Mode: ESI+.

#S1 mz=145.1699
55.054 (6, C4H7+), 62.929 (11), 72.081 (11, C4H10N+), 100.112 (100, C6H14N+), 121.966 (29)
Assignment: Ion formula probably C8H21N2+. Estimated probability 0.71. It comes off at 525 s.
Ranked candidates for C8H20N2 [M+H]+: 1-N,1-N,3-N,3-N-tetramethylbutane-1,3-diamine, CC(CCN(C)C)N(C)C, p=10% | N',N'-dimethylhexane-1,6-diamine, CN(C)CCCCCCN, p=7% | N,N'-diethylbutane-1,4-diamine, CCNCCCCNCC, p=4% | something else, p=79%

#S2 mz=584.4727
68.026 (5), 89.060 (100, C4H9O2+), 133.086 (53, C6H13O3+), 177.112 (21, C8H17O4+), 220.995 (6), 370.995 (6), 371.228 (43, C16H35O9+), 467.471 (6)
Assignment: Tentatively CCCCCCCCCCCCCCOCCOCCOCCOCCOCCOCCOCCOCCO or a related isomer (C30H62O9, [M+NH4]+). Class: Organooxygen compounds. Estimated probability 0.60. It comes off at 527 s.
Ranked candidates for C30H62O9 [M+NH4]+: CCCCCCCCCCCCCCOCCOCCOCCOCCOCCOCCOCCOCCO, p=60% | something else, p=40%

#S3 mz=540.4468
63.044 (6, C2H7O2+), 67.057 (5), 78.910 (7), 89.060 (100), 133.086 (69), 177.112 (19), 239.148 (7, C10H23O6+), 327.202 (76, C14H31O8+), 455.124 (6)
Assignment: Tentatively CCCCCCCCCCCCCCOCCOCCOCCOCCOCCOCCOCCO or a related isomer (C28H58O8, [M+NH4]+). Class: Organooxygen compounds. Estimated probability 0.60. It comes off at 528 s.
Ranked candidates for C28H58O8 [M+NH4]+: CCCCCCCCCCCCCCOCCOCCOCCOCCOCCOCCOCCO, p=60% | something else, p=40%

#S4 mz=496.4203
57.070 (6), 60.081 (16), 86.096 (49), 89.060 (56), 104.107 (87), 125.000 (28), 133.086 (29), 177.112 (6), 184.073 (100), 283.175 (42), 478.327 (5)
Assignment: Small ions: 133.086 C6H13O3+, 104.107 C5H14NO+, 89.060 C4H9O2+, 86.096 C5H12N+, 60.081 C3H10N+, 57.070 C4H9+. It comes off at 528 s.

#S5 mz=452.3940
71.086 (6, C5H11+), 89.060 (100), 103.039 (6, C4H7O3+), 107.070 (6, C4H11O3+), 133.086 (48), 239.149 (95, C10H23O6+), 354.016 (6)
Assignment: Likely CCCCCCCCCCCCCCOCCOCCOCCOCCOCCO or a close isomer (C24H50O6, [M+NH4]+). Class: Organooxygen compounds. Estimated probability 0.75. It comes off at 529 s.
Ranked candidates for C24H50O6 [M+NH4]+: CCCCCCCCCCCCCCOCCOCCOCCOCCOCCO, p=75% | something else, p=25%

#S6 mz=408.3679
57.070 (5, C4H9+), 71.086 (5, C5H11+), 78.998 (5), 89.060 (76), 94.099 (6), 133.086 (29), 195.123 (100, C8H19O5+), 223.047 (6)
Assignment: Likely formula C22H46O5 ([M+NH4]+, ion C22H50NO5+). Class: Organooxygen compounds. Estimated probability 0.83. It comes off at 532 s.
Ranked candidates for C22H46O5 [M+NH4]+: 2-[2-[2-(2-tetradecoxyethoxy)ethoxy]ethoxy]ethanol, CCCCCCCCCCCCCCOCCOCCOCCOCCO, p=30% | CCCCCCCCCCCCC(C)OCCOCCOCCOCCO (in silico), p=3% | something else, p=67%

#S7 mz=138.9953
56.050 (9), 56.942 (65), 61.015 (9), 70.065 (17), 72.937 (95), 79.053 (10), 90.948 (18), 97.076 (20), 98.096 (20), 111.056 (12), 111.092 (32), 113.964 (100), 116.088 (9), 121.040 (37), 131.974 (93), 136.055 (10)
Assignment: Likely iron adduct ion: FeC4H7N2+. Estimated probability 0.93. It comes off at 534 s.

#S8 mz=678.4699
59.049 (13, C3H7O+), 60.081 (5, C3H10N+), 73.028 (4, C3H5O2+), 86.096 (37, C5H12N+), 87.044 (5, C4H7O2+), 89.060 (13), 125.000 (12, C2H6O4P+), 133.086 (6), 139.841 (4), 184.073 (100, C5H15NO4P+), 678.468 (7, precursor)
Assignment: Tentatively the lipid PC 27:1;O (C35H69NO9P, [M]+). Estimated probability 0.51. It comes off at 535 s.

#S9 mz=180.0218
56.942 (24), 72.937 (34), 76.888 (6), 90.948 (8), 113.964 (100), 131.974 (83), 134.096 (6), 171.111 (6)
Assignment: Reads as inorganic or metal-containing ion. Estimated probability 0.80. It comes off at 536 s.

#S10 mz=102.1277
57.070 (6, C4H9+), 58.065 (13, C3H8N+), 59.073 (1), 60.081 (1, C3H10N+), 72.081 (2, C4H10N+), 74.096 (12, C4H12N+), 102.128 (100, precursor)
Assignment: [M+H]+ of C6H15N, probably Triethylamine, CCN(CC)CC. Estimated probability 0.77. It comes off at 538 s.
Ranked candidates for C6H15N [M+H]+: Triethylamine, CCN(CC)CC, p=77% | something else, p=23%

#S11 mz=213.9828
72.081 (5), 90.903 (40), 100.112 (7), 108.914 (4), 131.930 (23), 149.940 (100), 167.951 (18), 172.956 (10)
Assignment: Reads as inorganic or metal-containing ion. Estimated probability 0.80. It comes off at 539 s.

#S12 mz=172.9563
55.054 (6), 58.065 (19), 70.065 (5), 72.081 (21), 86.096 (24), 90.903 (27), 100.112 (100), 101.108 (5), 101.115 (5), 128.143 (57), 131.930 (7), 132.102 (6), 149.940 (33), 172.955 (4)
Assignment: Reads as inorganic or metal-containing ion. This scan alone may not settle the call. Estimated probability 0.78. It comes off at 539 s.

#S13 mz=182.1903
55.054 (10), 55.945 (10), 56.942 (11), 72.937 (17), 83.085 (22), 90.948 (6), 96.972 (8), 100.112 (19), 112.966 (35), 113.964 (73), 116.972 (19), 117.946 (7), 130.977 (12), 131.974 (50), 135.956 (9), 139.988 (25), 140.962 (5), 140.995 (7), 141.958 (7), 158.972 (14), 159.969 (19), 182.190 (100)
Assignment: Reads as inorganic or metal-containing ion. Estimated probability 0.80. It comes off at 540 s.

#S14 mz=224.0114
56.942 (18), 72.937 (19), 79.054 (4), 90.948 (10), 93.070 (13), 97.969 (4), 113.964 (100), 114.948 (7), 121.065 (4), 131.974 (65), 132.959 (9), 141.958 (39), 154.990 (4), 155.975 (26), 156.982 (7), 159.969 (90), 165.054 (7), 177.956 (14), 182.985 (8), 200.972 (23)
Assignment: Reads as inorganic or metal-containing ion. Estimated probability 0.80. It comes off at 540 s.

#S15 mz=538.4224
60.081 (11, C3H10N+), 71.073 (4), 86.096 (28, C5H12N+), 104.107 (100, C5H14NO+), 125.000 (17, C2H6O4P+), 184.073 (15, C5H15NO4P+), 538.423 (24, precursor)
Assignment: Likely formula C28H60NO6P ([M+H]+, ion C28H61NO6P+). Class: Glycerophospholipids. Estimated probability 0.88. It comes off at 541 s.

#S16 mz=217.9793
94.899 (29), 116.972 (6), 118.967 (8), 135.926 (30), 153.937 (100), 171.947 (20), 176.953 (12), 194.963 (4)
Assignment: Reads as inorganic or metal-containing ion. Estimated probability 0.80. It comes off at 541 s.

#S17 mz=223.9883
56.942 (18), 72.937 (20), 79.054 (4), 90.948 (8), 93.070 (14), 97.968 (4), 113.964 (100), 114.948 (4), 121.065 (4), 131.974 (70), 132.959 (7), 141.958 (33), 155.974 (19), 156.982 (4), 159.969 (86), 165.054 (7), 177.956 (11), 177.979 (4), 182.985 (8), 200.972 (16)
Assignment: Reads as inorganic or metal-containing ion. Estimated probability 0.80. It comes off at 542 s.

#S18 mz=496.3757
57.070 (7, C4H9+), 60.081 (16, C3H10N+), 62.060 (10, C2H8NO+), 71.073 (7), 71.085 (7, C5H11+), 75.044 (6, C3H7O2+), 86.096 (52, C5H12N+), 98.984 (9, H4O4P+), 104.107 (90, C5H14NO+), 114.973 (4), 125.000 (24, C2H6O4P+), 148.056 (4), 182.164 (5), 184.073 (100, C5H15NO4P+), 283.325 (4), 299.089 (5), 369.691 (5), 453.335 (5, C23H50O6P+), 478.326 (7)
Assignment: Tentatively the lipid LPC O-17:0 (C25H54NO6P, [M+H]+). Estimated probability 0.59. It comes off at 542 s.

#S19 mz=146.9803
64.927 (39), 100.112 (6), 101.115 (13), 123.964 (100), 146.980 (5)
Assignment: Reads as inorganic or metal-containing ion. Estimated probability 0.80. It comes off at 545 s.

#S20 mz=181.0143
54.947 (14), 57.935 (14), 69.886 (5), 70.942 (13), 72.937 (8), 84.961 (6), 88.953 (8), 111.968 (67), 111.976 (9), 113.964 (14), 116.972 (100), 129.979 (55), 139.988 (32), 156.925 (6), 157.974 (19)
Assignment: Reads as inorganic or metal-containing ion. Estimated probability 0.80. It comes off at 545 s.

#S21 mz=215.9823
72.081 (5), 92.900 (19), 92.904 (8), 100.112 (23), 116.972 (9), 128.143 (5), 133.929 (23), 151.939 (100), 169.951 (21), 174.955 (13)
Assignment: Reads as inorganic or metal-containing ion. Estimated probability 0.80. It comes off at 546 s.

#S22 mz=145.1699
55.054 (6, C4H7+), 62.929 (14), 72.081 (12, C4H10N+), 100.112 (100, C6H14N+), 121.966 (39), 128.143 (5, C8H18N+)
Assignment: Ion formula probably C8H21N2+. Estimated probability 0.71. It comes off at 547 s.
Ranked candidates for C8H20N2 [M+H]+: 1-N,1-N,3-N,3-N-tetramethylbutane-1,3-diamine, CC(CCN(C)C)N(C)C, p=10% | N',N'-dimethylhexane-1,6-diamine, CN(C)CCCCCCN, p=7% | N,N'-diethylbutane-1,4-diamine, CCNCCCCNCC, p=4% | something else, p=79%

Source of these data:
Source: Mus musculus
MS platform: Q Exactive
Extract: 70% methanol
Genotype: Baat knockout
Material: blood serum
Project: BAAT knockout mouse metabolome
